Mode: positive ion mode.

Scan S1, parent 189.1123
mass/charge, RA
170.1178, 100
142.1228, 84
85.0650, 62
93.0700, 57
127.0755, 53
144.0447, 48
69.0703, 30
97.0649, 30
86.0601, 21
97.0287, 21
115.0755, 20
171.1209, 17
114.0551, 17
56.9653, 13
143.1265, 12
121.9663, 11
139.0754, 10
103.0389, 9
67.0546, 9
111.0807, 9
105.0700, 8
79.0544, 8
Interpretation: Best ion formula, uncertain: C9H17O4+. Retention time: 106 s.

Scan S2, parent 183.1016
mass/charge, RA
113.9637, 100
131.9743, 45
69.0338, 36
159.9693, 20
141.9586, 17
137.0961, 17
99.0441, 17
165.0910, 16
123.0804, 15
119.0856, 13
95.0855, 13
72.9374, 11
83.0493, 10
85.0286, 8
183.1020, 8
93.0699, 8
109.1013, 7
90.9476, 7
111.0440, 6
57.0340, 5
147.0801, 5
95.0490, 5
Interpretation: Best ion formula, uncertain: C10H15O3+. Some main peaks are unassigned, so the spectrum may be mixed. Retention time: 110 s.

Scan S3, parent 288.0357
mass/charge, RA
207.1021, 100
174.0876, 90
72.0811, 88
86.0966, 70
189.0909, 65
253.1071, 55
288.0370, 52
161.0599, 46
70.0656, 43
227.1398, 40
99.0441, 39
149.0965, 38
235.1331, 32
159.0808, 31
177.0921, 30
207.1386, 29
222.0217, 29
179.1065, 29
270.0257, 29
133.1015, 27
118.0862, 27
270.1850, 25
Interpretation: Composition C11H14NO4S2+; not identified further. A better scan would help confirm this. Retention time: 112 s.

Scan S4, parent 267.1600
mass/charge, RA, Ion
213.1120, 100, C11H17O4+ loss of C4H6
175.0967, 85, C8H15O4+ loss of C7H8
231.1208, 78, 
83.0857, 74, C6H11+ loss of C9H12O4
111.0806, 47, C7H11O+ loss of C8H12O3
267.1573, 42, precursor
157.0863, 32, C8H13O3+ loss of C7H10O
214.1155, 31, 
249.1479, 28, C15H21O3+ loss of H2O
99.0441, 21, C5H7O2+ loss of C10H16O2
191.1067, 19, C12H15O2+ loss of C3H8O2
232.1255, 19, 
203.1436, 18, C14H19O+ loss of CH2O2 + H2O
221.1537, 18, C14H21O2+ loss of CH2O2
171.1168, 18, C13H15+ loss of C2H8O4
145.1012, 17, 
185.1325, 16, C14H17+ loss of CH6O4
176.0999, 16, 
139.0756, 15, C8H11O2+ loss of C7H12O2
121.0648, 15, C8H9O+ loss of C7H14O3
203.1073, 15, C13H15O2+ loss of C2H8O2
249.1115, 14, 
Interpretation: Best ion formula, uncertain: C15H23O4+. A better scan would help confirm this. Retention time: 117 s.

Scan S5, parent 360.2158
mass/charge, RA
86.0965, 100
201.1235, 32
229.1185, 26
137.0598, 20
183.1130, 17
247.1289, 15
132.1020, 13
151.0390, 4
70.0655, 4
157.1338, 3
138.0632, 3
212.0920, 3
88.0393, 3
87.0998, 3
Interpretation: By mass alone: 132.1020 C6H14NO2+, 86.0965 C5H12N+. Possible markers: 86.0965 (leucine or isoleucine immonium). Formula: undetermined. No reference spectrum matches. Retention time: 120 s.

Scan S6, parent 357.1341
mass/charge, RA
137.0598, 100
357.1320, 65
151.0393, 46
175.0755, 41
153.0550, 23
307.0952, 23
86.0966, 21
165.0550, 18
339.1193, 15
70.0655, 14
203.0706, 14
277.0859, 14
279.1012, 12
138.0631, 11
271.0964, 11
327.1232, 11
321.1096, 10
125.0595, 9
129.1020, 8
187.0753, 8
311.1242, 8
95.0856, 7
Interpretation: Losses from the precursor: CH2O to 327.1232. By mass alone: 153.0550 C8H9O3+, 95.0856 C7H11+, 86.0966 C5H12N+, 70.0655 C4H8N+. Possible markers: 86.0966 (leucine or isoleucine immonium). Formula: undetermined. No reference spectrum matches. Retention time: 127 s.

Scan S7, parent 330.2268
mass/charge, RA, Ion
86.0966, 100, C5H12N+
137.0598, 87, C8H9O2+ loss of C9H23NO3
249.1480, 60, C15H21O3+ loss of C2H11NO2
231.1374, 58, C15H19O2+ loss of C2H13NO3
127.0753, 57, C7H11O2+
109.0648, 52, C7H9O+
70.0654, 51, C4H8N+
107.0856, 47, C8H11+
95.0855, 46, C7H11+
295.1179, 46, 
81.0702, 45, C6H9+
203.1066, 45, 
149.0965, 40, C10H13O+ loss of C7H19NO4
99.0441, 40, C5H7O2+
123.0807, 39, C8H11O+
249.1101, 38, 
72.0811, 38, C4H10N+
157.1009, 36, C12H13+ loss of C5H19NO5
97.0649, 36, C6H9O+
93.0699, 35, C7H9+
171.1165, 35, C13H15+ loss of C4H17NO5
277.1409, 34, 
Interpretation: Best ion formula, uncertain: C17H32NO5+. Retention time: 128 s.

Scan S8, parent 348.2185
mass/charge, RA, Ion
348.2175, 100, precursor
330.2065, 26, C20H28NO3+ loss of H2O
285.1844, 10, C19H25O2+ loss of CH5NO2
289.1432, 8, C17H21O4+ loss of C3H9N
161.0602, 8, C10H9O2+ loss of C10H21NO2
331.1920, 7, C20H27O4+ loss of NH3
330.1709, 7, 
137.0600, 6, C8H9O2+
107.0853, 6, C8H11+
284.2007, 6, C19H26NO+ loss of CH2O2 + H2O
81.0700, 5, C6H9+
121.1014, 5, 
312.1952, 5, C20H26NO2+ loss of 2 H2O
303.1960, 5, C19H27O3+ loss of CH3NO
135.0805, 5, C9H11O+
105.0702, 5, C8H9+
93.0698, 5, C7H9+
145.1014, 5, 
109.1014, 5, C8H13+
99.0441, 5, C5H7O2+
123.0805, 4, C8H11O+
86.0967, 4, C5H12N+
Interpretation: Best ion formula, uncertain: C20H30NO4+. Retention time: 133 s.

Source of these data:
Source given for the study: environmental samples
Mass spectrometer: Q Exactive
Preparation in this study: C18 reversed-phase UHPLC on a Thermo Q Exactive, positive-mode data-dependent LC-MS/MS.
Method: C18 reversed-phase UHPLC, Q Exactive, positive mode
Title: EMP 500 Metabolomics
Tags: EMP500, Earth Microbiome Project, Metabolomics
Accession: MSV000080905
